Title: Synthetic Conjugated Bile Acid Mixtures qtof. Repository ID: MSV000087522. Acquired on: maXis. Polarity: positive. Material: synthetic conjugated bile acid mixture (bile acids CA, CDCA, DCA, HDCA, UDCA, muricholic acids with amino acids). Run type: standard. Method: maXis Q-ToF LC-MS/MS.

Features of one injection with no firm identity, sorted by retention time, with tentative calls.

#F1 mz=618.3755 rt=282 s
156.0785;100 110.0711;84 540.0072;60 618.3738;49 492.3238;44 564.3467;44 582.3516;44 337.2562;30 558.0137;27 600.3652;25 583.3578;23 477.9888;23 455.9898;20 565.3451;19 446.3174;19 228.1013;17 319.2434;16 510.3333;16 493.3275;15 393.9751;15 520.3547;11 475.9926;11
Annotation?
Mass differences fit H2O to 600.3652, 3 H2O to 564.3467.

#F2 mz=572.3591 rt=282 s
518.3281;100 [C33H44NO4+ loss of 3 H2O] 337.2544;49 [C24H33O+] 519.3306;45 319.2440;23 [C24H31+] 198.0782;21 [C9H12NO4+] 165.0564;20 [C9H9O3+] 182.0845;16 213.1658;13 [C16H21+] 136.0751;12 181.0512;11 [C9H9O4+] 152.0718;10 [C8H10NO2+] 227.1830;10 [C17H23+] 159.1199;10 520.3322;10 536.3403;10 [C33H46NO5+ loss of 2 H2O] 209.1348;8 [C16H17+] 227.1490;8 338.2583;8 472.3222;7 [C32H42NO2+] 572.3555;7 534.3257;7 199.1513;7 [C15H19+]
What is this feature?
[M+H]+ of C33H49NO7; probably Tyr-CA, CC(CCC(=O)NC(Cc1ccc(O)cc1)C(=O)O)C1CCC2C3C(O)CC4CC(O)CCC4(C)C3CC(O)C12C or a near isomer. Confidence 0.87.
Chance of each structure for C33H49NO7 [M+H]+: Tyr-CA, CC(CCC(=O)NC(Cc1ccc(O)cc1)C(=O)O)C1CCC2C3C(O)CC4CC(O)CCC4(C)C3CC(O)C12C, p=32% | none of these, p=68%

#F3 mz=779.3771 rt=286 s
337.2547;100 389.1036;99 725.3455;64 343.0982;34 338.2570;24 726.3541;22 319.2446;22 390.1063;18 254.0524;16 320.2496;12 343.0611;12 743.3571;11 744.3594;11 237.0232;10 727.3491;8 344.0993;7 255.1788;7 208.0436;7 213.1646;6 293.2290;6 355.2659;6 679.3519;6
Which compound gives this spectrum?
Mass differences fit 2 H2O to 743.3571, 3 H2O to 725.3455.

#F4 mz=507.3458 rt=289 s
454.3320;100 353.2482;77 [C19H33N2O4+] 307.2443;61 243.1392;59 [C16H19O2+] 339.2691;59 100.0751;51 [C5H10NO+] 337.2567;50 133.0612;46 [C4H9N2O3+] 118.0861;45 [C5H12NO2+] 335.2399;39 213.1655;36 [C16H21+] 116.0358;30 [C4H6NO3+] 504.3201;29 505.3316;28 471.3240;26 [C28H43N2O4+ loss of 2 H2O] 147.1199;25 472.3261;23 175.1509;21 [C13H19+] 354.2511;21 215.1829;20 [C16H23+] 145.1024;18 [C11H13+] 159.1208;18
Best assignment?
[M+H]+ of C28H46N2O6; probably Asn-UDCA, CC(CCC(=O)NC(CC(N)=O)C(=O)O)C1CCC2C3C(O)CC4CC(O)CCC4(C)C3CCC12C or a near isomer. This scan alone may not settle the call. Confidence 0.80.

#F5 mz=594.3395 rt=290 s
594.3417;100 [C33H49NNaO7+ precursor] 413.2690;11 576.3292;7 [C33H47NNaO6+ loss of H2O] 592.3196;5 414.2755;4 204.0647;4 [C9H11NNaO3+] 577.3395;3 431.2809;2 524.2947;2 556.2302;2 415.2696;1 541.3602;1 [C33H49O6+ loss of NNaO] 412.2562;1 338.2616;1 557.2322;1 209.0758;1 395.2515;1 179.9882;1 183.0878;1 [C6H15O6+] 431.3682;1 87.0533;1 166.0670;1 [C12H8N+]
Best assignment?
[M+Na]+ of C33H49NO7; probably Tyr-CA, CC(CCC(=O)NC(Cc1ccc(O)cc1)C(=O)O)C1CCC2C3C(O)CC4CC(O)CCC4(C)C3CC(O)C12C or a near isomer. Likely class: Steroids and steroid derivatives. Confidence 0.84.
Chance of each structure for C33H49NO7 [M+Na]+: Tyr-CA, CC(CCC(=O)NC(Cc1ccc(O)cc1)C(=O)O)C1CCC2C3C(O)CC4CC(O)CCC4(C)C3CC(O)C12C, p=20% | CC(CCC(=O)NC(Cc1ccc(O)cc1)C(=O)O)C1C(O)CC2C3C(O)CC4CC(O)CCC4(C)C3CCC21C (in silico), p=3% | none of these, p=77%

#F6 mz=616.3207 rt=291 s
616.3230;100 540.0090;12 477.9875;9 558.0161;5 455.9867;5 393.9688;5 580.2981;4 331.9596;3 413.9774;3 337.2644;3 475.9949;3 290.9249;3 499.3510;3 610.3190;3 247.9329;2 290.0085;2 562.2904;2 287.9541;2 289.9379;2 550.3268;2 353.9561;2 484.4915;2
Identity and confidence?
Mass differences fit 3 H2O to 562.2904.

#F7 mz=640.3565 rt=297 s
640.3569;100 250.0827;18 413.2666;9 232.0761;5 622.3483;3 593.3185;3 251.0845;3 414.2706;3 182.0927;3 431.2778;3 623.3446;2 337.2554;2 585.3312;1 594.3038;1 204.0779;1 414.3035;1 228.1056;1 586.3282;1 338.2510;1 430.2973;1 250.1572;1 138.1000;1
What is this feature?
Mass differences fit H2O to 622.3483. Ranked ion formulas (unconfirmed): C39H47FN3O4+, score 0.81. If right, neutral C39H46FN3O4, [M+H]+. If C39H47FN3O4+: assigned ions: 622.3483 C39H45FN3O3+, 594.3038 C38H41FNO4+, 593.3185 C38H42FN2O3+, 586.3282 C39H41FN3O+, 250.0827 C11H12N3O4+, 182.0927 C8H12N3O2+.

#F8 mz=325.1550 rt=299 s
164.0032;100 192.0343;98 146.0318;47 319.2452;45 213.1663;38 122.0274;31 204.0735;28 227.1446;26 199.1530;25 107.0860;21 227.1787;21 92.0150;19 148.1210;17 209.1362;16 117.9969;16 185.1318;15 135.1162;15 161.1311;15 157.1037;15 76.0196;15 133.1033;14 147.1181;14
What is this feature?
Mass differences fit H3PO4 to 227.1787. By mass alone: 147.1181 C11H15+, 133.1033 C10H13+.

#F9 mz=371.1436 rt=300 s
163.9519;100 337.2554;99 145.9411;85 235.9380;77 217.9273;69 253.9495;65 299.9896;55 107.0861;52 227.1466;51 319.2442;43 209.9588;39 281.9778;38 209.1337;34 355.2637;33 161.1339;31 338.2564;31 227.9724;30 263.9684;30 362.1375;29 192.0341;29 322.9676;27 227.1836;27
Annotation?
By mass alone: 161.1339 C12H17+, 107.0861 C8H11+.

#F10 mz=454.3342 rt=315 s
337.2562;100 [C24H33O+] 209.1348;66 [C16H17+] 227.1473;49 319.2439;45 [C24H31+] 118.0852;40 454.3307;38 [C29H44NO3+ precursor] 159.1189;36 [C12H15+] 338.2550;34 227.1831;33 [C17H23+] 133.1012;30 [C10H13+] 241.2001;26 201.1670;25 [C15H21+] 241.1594;24 [C17H21O+] 154.1240;21 [C9H16NO+] 197.1338;21 [C15H17+] 255.1758;20 [C18H23O+] 320.2479;20 211.1515;19 [C16H19+] 229.1572;19 213.1628;18 169.1051;18 295.2492;17
Annotation?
Best ion formula, uncertain: C29H44NO3+. Confidence 0.86.

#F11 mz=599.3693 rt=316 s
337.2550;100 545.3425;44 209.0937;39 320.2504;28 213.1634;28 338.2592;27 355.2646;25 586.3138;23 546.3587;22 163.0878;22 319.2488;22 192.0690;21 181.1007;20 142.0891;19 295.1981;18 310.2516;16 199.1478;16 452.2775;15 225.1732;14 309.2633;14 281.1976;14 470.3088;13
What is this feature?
Mass differences fit 3 H2O to 545.3425.

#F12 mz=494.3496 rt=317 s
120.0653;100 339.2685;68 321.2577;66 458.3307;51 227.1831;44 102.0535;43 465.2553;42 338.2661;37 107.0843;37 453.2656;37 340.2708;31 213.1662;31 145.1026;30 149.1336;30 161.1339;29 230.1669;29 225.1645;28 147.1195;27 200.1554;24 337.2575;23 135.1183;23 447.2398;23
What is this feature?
Ion C28H48NO6+, likely [M+H]+ of C28H47NO6; structure open.

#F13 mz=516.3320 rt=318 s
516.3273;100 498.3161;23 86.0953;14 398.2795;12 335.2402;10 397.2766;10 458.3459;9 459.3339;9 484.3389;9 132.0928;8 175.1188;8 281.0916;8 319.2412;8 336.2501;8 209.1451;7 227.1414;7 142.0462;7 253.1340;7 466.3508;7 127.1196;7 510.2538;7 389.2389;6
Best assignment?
Unknown.

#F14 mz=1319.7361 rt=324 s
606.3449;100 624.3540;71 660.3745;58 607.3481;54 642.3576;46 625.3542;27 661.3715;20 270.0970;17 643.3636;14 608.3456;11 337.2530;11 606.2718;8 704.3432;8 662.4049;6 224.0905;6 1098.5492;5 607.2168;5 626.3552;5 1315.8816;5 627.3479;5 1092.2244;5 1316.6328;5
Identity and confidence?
Best ion formula, uncertain: C72H107N2O20+. Another ion of the same compound would help confirm this. Some main peaks are unassigned, so the spectrum may be mixed.

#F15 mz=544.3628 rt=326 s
544.3629;100 [C30H51NNaO6+ precursor] 526.3523;7 [C30H49NNaO5+ loss of H2O] 413.2693;5 [C24H38NaO4+] 414.2719;5 431.2779;4 [C24H40NaO5+] 412.2856;2 [C24H39NNaO3+] 154.0840;2 [C6H13NNaO2+] 337.2475;2 150.0615;1 176.0712;1 [C10H10NO2+] 508.3041;1 156.0777;1 166.0885;1 [C9H12NO2+] 213.1660;1 [C16H21+] 453.2582;1 528.3536;1 338.2581;1 [C16H36NO6+] 145.1053;1 161.1305;1 227.1796;1 146.0611;1 [C9H8NO+] 535.2990;1
Identity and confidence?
Tentatively Leucocholic acid, CC(C)CC(NC(=O)CCC(C)C1CCC2C3C(O)CC4CC(O)CCC4(C)C3CC(O)C12C)C(=O)O or a related isomer (C30H51NO6, [M+Na]+). Confidence 0.59.
Chance of each structure for C30H51NO6 [M+Na]+: Leucocholic acid, CC(C)CC(NC(=O)CCC(C)C1CCC2C3C(O)CC4CC(O)CCC4(C)C3CC(O)C12C)C(=O)O, p=45% | CC(CCC(=O)NCCCCCC(=O)O)C1CCC2C3C(O)CC4CC(O)CCC4(C)C3CC(O)C12C, p=14% | Ile-CA, CCC(C)C(NC(=O)CCC(C)C1CCC2C3C(O)CC4CC(O)CCC4(C)C3CC(O)C12C)C(=O)O, p=4% | CC(C)CC(NC(=O)CCC(C)C1CCC2C3C(O)C(O)C4CC(O)CCC4(C)C3CCC12C)C(=O)O (in silico), p=3% | none of these, p=34%

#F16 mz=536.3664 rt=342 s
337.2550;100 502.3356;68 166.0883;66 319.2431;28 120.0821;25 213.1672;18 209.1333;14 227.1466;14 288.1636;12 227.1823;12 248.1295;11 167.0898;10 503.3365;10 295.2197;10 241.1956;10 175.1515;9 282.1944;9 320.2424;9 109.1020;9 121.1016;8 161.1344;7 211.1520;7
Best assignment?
By mass alone: 161.1344 C12H17+, 120.0821 C8H10N+, 109.1020 C8H13+.

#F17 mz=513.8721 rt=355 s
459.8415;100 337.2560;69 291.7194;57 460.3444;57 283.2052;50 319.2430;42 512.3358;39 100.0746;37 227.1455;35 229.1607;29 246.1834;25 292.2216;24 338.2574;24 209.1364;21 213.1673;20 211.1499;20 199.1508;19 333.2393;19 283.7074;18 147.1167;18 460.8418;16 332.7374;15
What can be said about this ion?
Mass differences fit 3 H2O to 459.8415.

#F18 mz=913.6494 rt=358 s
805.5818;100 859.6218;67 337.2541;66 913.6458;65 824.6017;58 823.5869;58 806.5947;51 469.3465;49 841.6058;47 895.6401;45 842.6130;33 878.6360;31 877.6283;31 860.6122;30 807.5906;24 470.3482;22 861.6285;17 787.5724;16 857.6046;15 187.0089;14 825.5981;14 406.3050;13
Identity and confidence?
Mass differences fit H2O to 895.6401, 2 H2O to 877.6283, 3 H2O to 859.6218.

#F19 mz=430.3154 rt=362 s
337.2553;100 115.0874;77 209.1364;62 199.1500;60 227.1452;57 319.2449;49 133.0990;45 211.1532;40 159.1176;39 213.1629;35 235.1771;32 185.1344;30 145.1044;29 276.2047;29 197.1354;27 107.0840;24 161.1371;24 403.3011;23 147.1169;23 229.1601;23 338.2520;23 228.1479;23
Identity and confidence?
By mass alone: 115.0874 C5H11N2O+.

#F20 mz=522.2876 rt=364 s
488.3210;100 337.2540;63 339.2682;50 150.0593;46 [C5H12NO2S+] 486.7658;45 486.2663;39 338.2608;35 321.2608;32 477.2635;27 468.2538;27 477.7611;25 495.7767;23 495.2693;23 322.2645;19 227.1826;19 468.3519;18 441.2252;15 107.0843;15 478.2670;14 133.0312;13 468.7587;12 319.2410;11
Best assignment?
Best ion formula, uncertain: C26H45NNaO6S+. Confidence 0.70.

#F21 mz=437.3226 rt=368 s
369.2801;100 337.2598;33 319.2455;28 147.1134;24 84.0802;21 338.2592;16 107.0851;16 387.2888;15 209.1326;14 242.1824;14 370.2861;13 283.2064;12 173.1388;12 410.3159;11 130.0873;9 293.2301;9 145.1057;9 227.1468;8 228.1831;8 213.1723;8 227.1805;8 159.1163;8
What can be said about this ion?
Mass differences fit HCN to 410.3159. By mass alone: 84.0802 C5H10N+.

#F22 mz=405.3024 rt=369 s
369.2808;100 [C25H37O2+ loss of 2 H2O] 213.1663;38 [C16H21+] 370.2837;30 199.1490;22 [C15H19+] 159.1188;19 [C12H15+] 337.2545;19 [C24H33O+ loss of CH8O3] 227.1443;19 319.2466;19 [C24H31+ loss of CH10O4] 145.1023;17 [C11H13+] 115.0751;15 [C6H11O2+] 147.1179;15 [C11H15+] 171.1160;14 185.1338;14 [C14H17+] 161.1348;13 [C12H17+] 95.0841;13 215.1826;13 [C16H23+] 119.0857;13 [C9H11+] 107.0852;12 [C8H11+] 121.1021;12 [C9H13+] 227.1824;10 [C17H23+] 259.1747;10 254.2058;9
Which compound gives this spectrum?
[M+H-H2O]+ of C25H42O5; probably Cholic Acid, Methyl Ester, COC(=O)CCC(C)C1CCC2C3C(O)CC4CC(O)CCC4(C)C3CC(O)C12C or a near isomer. Likely class: Steroids and steroid derivatives. Confidence 0.73.
